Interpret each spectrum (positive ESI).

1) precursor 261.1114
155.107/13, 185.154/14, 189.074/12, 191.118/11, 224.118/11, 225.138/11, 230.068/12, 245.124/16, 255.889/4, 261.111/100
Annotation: Tentative composition C13H18NaO4+. Another ion of the same compound would help confirm this. Eluted at 214 s.

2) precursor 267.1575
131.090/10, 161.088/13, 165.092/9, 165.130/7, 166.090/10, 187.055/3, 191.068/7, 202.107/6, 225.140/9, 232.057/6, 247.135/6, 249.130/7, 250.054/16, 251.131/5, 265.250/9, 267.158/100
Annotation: Tentative composition C15H23O4+. A better scan would help confirm this. Eluted at 218 s.

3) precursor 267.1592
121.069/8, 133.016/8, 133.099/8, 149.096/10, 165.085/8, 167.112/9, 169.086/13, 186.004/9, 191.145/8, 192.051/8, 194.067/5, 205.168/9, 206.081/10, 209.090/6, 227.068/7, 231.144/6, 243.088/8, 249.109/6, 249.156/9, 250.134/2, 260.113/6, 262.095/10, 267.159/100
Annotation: Tentative composition C15H23O4+. A better scan would help confirm this. Eluted at 229 s.

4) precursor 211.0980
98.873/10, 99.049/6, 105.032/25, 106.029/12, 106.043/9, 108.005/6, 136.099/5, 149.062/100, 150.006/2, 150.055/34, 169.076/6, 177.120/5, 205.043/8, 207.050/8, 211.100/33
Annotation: The ion is C11H15O4+. A better scan would help confirm this. Much of the strong signal is not assigned to this ion. Eluted at 214 s.

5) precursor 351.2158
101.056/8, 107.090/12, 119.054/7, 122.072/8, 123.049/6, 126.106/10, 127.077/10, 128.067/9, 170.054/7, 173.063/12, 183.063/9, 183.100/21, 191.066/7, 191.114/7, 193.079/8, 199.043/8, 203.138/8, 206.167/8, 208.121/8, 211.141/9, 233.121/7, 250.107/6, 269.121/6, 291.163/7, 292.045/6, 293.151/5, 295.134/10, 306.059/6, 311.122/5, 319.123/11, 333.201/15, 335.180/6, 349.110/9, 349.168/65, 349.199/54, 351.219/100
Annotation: Tentative composition C20H31O5+. A better scan would help confirm this. Eluted at 216 s.

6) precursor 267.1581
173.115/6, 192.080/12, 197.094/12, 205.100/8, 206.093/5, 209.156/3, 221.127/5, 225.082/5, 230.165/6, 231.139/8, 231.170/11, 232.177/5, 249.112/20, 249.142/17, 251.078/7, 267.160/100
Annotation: Tentative composition C15H23O4+. A better scan would help confirm this. Eluted at 205 s.

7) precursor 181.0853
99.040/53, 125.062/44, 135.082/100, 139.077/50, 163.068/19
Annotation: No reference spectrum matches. No confident formula. Precursor loses C2H2O to 139.077, CH2O2 to 135.082. Eluted at 229 s.

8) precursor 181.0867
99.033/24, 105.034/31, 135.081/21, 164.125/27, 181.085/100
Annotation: C10H13O3+; most likely C10H12O3 as [M+H]+. No structure assigned. Confidence 0.84. Eluted at 230 s.
Peaks: 105.034 C7H5O+ (loss of C3H8O2); 135.081 C9H11O+ (loss of CH2O2); 181.085 C10H13O3+ precursor
Candidates for C10H12O3 [M+H]+, with the chance of each: Ethyl (R)-(-)-mandelate, CCOC(=O)C(O)c1ccccc1: 35%; 3,4-dihydroxy-1-phenylbutan-1-one, O=C(CC(O)CO)c1ccccc1: 4%; none of these: 61%

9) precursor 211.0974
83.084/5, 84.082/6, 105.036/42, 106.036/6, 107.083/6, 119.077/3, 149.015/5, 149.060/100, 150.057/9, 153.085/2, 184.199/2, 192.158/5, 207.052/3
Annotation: [M+H]+ of C11H14O4, probably 2-(2-Hydroxyethoxy)ethyl benzoate, O=C(OCCOCCO)c1ccccc1. Class: Benzene and substituted derivatives. A better scan would help confirm this. Confidence 0.76. Eluted at 220 s.
Peaks: 83.084 C6H11+; 149.060 C9H9O2+ (piece *CCOC(=O)c1ccccc1)
Candidates for C11H14O4 [M+H]+, with the chance of each: 2-(2-Hydroxyethoxy)ethyl benzoate, O=C(OCCOCCO)c1ccccc1: 76%; none of these: 24%

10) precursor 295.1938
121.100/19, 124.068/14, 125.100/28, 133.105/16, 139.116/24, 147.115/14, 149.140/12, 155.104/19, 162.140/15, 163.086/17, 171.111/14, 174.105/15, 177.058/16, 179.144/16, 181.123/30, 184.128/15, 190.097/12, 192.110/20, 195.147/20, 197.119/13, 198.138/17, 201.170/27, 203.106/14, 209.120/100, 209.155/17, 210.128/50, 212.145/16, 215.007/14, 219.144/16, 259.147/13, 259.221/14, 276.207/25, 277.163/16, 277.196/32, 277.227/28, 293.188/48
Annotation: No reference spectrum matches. No confident formula. Low-mass fragments fit 149.140 C5H17N4O+. Eluted at 229 s.

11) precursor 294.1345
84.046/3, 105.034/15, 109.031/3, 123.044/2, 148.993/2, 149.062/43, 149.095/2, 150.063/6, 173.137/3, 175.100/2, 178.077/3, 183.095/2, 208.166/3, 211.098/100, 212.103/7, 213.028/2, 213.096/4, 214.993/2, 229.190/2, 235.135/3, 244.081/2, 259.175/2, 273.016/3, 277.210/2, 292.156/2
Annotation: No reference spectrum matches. Formula candidates: C12H24NO5S+ (score 0.09, explains 73%). Eluted at 211 s.

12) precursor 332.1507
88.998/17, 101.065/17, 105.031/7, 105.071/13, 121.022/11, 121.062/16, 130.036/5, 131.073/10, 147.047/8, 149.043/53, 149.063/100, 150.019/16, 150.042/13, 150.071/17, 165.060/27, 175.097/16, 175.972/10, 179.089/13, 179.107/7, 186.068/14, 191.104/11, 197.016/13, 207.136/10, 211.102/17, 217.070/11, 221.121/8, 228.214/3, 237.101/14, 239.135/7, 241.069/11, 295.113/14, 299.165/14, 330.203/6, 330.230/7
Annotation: The ion is C18H22NO5+. A better scan would help confirm this. Much of the strong signal is not assigned to this ion. Eluted at 212 s.

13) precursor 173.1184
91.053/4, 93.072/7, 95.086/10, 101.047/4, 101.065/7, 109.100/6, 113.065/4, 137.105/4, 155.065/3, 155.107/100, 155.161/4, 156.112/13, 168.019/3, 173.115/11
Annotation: C9H17O3+; most likely C9H16O3 as [M+H]+. No structure assigned. A better scan would help confirm this. Confidence 0.73. Eluted at 224 s.
Peaks: 91.053 C7H7+ (loss of C2H10O3); 95.086 C7H11+ (loss of C2H6O3); 109.100 C8H13+ (loss of CH2O2 + H2O); 155.107 C9H15O2+ (loss of H2O)
Candidates for C9H16O3 [M+H]+, with the chance of each: Hexacyclonate, O=C(O)CC1(CO)CCCCC1: 18%; 6-(2-hydroxybutyl)oxan-2-one, CCC(O)CC1CCCC(=O)O1: 7%; FA 9:1+1O, O=CCCCCCCCC(=O)O: 6%; 8-oxo-nonanoic acid, CC(=O)CCCCCCC(=O)O: 5%; none of these: 64%

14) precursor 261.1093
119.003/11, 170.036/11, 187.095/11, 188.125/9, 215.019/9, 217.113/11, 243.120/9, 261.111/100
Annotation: Tentative composition C13H18NaO4+. Another ion of the same compound would help confirm this. Eluted at 216 s.

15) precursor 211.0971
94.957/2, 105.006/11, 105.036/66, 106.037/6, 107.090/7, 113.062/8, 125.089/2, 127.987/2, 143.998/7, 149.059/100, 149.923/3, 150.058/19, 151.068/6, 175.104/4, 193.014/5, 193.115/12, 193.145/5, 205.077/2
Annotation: The ion is C11H15O4+. A better scan would help confirm this. Eluted at 240 s.

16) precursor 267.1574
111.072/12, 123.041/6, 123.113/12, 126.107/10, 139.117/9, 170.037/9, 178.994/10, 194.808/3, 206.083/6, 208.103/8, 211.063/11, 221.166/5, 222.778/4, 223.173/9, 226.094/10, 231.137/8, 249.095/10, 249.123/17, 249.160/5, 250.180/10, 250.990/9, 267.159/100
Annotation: Tentative composition C15H23O4+. A better scan would help confirm this. Eluted at 220 s.

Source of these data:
Source: Homo sapiens
Acquired on: maXis
Method: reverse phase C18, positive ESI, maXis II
Extract: 80% methanol
Treatment: decomposition of donor body outdoors
Clinical group: deceased
Material: skin swab
Data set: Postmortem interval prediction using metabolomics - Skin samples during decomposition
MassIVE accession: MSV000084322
